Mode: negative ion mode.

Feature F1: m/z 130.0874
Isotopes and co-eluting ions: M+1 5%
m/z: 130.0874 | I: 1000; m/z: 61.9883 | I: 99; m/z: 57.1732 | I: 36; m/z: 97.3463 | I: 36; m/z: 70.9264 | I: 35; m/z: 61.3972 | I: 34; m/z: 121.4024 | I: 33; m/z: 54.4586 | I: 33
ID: Ion formula C6H12NO2-; adduct and structure open. A better scan would help confirm this. Eluted at 1.6 min. CE 40.

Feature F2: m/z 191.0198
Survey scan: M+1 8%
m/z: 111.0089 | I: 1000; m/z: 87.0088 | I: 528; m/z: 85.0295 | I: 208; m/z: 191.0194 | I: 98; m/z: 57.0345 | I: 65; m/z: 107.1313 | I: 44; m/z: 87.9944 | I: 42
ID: [M-H]- of C6H8O7; best candidate, uncertain: Citric acid, O=C(O)CC(O)(CC(=O)O)C(=O)O. Class: Carboxylic acids and derivatives. Eluted at 1.2 min. CE 40.
Peak assignments: m/z 191.0194 C6H7O7- precursor | m/z 111.0089 C5H3O3- | m/z 87.0088 C3H3O3- | m/z 85.0295 C4H5O2- | m/z 57.0345 C3H5O-
Possible structures for C6H8O7 [M-H]- (probability): 62% Citric acid, O=C(O)CC(O)(CC(=O)O)C(=O)O | 38% not listed

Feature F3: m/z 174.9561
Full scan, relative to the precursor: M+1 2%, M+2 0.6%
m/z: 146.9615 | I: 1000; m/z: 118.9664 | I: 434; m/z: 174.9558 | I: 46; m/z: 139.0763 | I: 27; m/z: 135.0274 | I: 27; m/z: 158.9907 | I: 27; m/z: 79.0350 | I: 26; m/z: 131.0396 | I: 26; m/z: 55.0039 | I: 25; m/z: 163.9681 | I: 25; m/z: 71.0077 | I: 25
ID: Reads as calcium adduct ion (CaC3H3O6-). A better scan would help confirm this. Eluted at 1.2 min. CE 40.

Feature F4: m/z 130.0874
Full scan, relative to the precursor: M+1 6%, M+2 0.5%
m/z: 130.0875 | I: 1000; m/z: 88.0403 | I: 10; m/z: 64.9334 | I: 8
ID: Ion formula C6H12NO2-; adduct and structure open. A better scan would help confirm this. Eluted at 1.0 min. CE 40.
Peak assignments: m/z 130.0875 C6H12NO2- precursor | m/z 88.0403 C3H6NO2-

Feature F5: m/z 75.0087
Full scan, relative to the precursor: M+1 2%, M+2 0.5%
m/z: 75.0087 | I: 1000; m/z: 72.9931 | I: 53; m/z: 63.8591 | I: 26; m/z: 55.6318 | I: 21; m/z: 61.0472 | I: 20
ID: Ion formula C2H3O3-; adduct and structure open. A better scan would help confirm this. Eluted at 1.7 min. CE 40.

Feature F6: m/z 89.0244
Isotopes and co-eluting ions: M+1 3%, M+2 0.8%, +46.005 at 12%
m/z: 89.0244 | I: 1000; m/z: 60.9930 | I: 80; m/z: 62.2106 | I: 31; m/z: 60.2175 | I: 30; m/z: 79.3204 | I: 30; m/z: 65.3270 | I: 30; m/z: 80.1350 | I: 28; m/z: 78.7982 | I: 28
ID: Ion formula C3H5O3-; adduct and structure open. A better scan would help confirm this. Eluted at 1.7 min. CE 40.

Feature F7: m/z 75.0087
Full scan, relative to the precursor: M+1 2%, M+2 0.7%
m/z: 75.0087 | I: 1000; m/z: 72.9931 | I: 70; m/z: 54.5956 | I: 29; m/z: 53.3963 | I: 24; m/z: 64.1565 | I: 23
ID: Ion formula C2H3O3-; adduct and structure open. A better scan would help confirm this. Eluted at 1.6 min. CE 40.

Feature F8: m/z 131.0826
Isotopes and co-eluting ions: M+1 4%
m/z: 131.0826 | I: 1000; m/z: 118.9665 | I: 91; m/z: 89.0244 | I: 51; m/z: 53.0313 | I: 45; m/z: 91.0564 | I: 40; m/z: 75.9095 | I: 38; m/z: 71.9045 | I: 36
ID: Best ion formula, uncertain: C5H11N2O2-. Eluted at 0.9 min. CE 40.

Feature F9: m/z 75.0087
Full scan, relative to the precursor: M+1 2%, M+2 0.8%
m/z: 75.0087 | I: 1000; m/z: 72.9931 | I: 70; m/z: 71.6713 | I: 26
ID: Ion formula C2H3O3-; adduct and structure open. A better scan would help confirm this. Eluted at 1.2 min. CE 40.

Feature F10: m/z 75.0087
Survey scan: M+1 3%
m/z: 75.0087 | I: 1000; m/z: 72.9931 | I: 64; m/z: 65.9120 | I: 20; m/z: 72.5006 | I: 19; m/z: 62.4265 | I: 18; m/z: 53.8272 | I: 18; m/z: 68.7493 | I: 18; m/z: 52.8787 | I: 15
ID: Best ion formula, uncertain: C2H3O3-. A better scan would help confirm this. Eluted at 1.7 min. CE 40.

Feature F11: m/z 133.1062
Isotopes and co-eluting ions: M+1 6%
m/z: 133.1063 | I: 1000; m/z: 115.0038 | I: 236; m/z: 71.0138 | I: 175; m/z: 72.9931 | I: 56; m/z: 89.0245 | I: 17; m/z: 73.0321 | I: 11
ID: Unknown. Eluted at 1.2 min. CE 40.

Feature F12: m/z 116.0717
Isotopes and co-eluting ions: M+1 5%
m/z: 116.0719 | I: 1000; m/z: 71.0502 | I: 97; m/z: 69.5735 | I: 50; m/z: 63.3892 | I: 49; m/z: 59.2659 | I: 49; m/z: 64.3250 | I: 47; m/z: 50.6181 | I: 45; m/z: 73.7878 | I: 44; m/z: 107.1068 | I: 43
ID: Ion formula C5H10NO2-; adduct and structure open. A better scan would help confirm this. Eluted at 1.0 min. CE 40.

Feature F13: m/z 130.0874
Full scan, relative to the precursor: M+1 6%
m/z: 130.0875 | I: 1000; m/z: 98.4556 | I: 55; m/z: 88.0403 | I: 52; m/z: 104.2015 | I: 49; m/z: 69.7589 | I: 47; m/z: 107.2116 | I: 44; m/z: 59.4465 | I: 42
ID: Ion formula C6H12NO2-; adduct and structure open. A better scan would help confirm this. Eluted at 1.7 min. CE 40.

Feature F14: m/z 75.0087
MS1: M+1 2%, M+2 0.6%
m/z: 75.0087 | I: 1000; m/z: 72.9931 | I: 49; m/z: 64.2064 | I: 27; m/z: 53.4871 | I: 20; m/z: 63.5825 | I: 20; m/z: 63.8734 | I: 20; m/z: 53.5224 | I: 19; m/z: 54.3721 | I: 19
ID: Ion formula C2H3O3-; adduct and structure open. A better scan would help confirm this. Eluted at 1.6 min. CE 40.

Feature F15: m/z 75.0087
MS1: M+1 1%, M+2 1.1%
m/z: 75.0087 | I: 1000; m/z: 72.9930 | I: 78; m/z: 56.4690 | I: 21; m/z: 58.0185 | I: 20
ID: Ion formula C2H3O3-; adduct and structure open. A better scan would help confirm this. Eluted at 1.5 min. CE 40.

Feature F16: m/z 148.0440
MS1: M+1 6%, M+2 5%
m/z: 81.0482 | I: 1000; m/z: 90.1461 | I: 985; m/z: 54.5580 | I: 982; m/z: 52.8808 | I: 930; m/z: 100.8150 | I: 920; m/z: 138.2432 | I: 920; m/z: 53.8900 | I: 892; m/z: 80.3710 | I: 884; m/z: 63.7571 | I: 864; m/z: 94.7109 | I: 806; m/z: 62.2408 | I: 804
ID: Ion formula C5H10NO2S-; adduct and structure open. A better scan would help confirm this. Much of the strong signal is not assigned to this ion. Eluted at 1.0 min. CE 40.

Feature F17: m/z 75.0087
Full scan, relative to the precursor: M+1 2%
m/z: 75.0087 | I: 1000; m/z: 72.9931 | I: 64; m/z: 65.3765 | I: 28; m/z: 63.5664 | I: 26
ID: Ion formula C2H3O3-; adduct and structure open. A better scan would help confirm this. Eluted at 1.4 min. CE 40.

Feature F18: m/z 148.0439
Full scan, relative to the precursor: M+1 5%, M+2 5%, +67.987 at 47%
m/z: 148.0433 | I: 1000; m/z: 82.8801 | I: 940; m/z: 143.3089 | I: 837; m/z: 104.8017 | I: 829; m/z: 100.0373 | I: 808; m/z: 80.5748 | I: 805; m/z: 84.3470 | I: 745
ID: Best ion formula, uncertain: C5H10NO2S-. A better scan would help confirm this. Much of the strong signal is not assigned to this ion. Eluted at 0.9 min. CE 40.

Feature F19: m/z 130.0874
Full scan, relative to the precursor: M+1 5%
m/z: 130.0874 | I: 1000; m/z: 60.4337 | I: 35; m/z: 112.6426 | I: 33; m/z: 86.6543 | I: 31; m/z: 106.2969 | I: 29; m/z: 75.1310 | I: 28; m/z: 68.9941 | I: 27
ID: Ion formula C6H12NO2-; adduct and structure open. A better scan would help confirm this. Eluted at 1.5 min. CE 40.

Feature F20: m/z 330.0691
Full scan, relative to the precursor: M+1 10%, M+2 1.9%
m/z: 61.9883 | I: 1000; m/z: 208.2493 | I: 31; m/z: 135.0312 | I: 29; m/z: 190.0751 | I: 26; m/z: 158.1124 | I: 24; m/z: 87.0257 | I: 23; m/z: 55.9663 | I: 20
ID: No annotation. Eluted at 1.7 min. CE 40.

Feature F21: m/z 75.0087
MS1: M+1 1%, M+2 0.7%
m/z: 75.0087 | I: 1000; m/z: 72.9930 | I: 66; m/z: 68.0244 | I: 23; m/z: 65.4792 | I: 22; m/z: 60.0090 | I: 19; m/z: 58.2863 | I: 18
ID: C2H3O3-; most likely C2H4O3 as [M-H]-. No structure assigned. Eluted at 1.5 min. CE 40.

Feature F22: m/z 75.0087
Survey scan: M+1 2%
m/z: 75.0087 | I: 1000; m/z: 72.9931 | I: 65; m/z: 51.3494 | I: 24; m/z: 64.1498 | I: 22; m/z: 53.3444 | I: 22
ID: Ion formula C2H3O3-; adduct and structure open. A better scan would help confirm this. Eluted at 1.3 min. CE 40.

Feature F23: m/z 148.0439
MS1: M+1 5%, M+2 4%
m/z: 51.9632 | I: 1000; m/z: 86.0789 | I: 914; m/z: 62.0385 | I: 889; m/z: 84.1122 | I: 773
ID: Best ion formula, uncertain: C5H10NO2S-. Much of the strong signal is not assigned to this ion. Eluted at 0.9 min. CE 40.

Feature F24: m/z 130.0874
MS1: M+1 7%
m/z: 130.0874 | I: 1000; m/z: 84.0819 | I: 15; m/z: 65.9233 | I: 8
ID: Ion formula C6H12NO2-; adduct and structure open. Class: Carboxylic acids and derivatives. A better scan would help confirm this. Eluted at 1.2 min. CE 40.
Peak assignments: m/z 130.0874 C6H12NO2- precursor | m/z 84.0819 C5H10N-

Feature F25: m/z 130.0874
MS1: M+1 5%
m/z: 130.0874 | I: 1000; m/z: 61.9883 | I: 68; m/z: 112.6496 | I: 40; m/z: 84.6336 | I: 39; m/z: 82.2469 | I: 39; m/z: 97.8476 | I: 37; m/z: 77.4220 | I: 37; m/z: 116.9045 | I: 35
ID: Ion formula C6H12NO2-; adduct and structure open. A better scan would help confirm this. Eluted at 1.6 min. CE 40.

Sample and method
Sample origin: Mus musculus
Acquired on: Thermo Q Exactive HF hybrid Orbitrap
Time: 2 days
Method: negative mode, BEH C18
Material: brown adipose tissue
Genotype: wild type
Treatment: cold exposure 4 C
Dataset: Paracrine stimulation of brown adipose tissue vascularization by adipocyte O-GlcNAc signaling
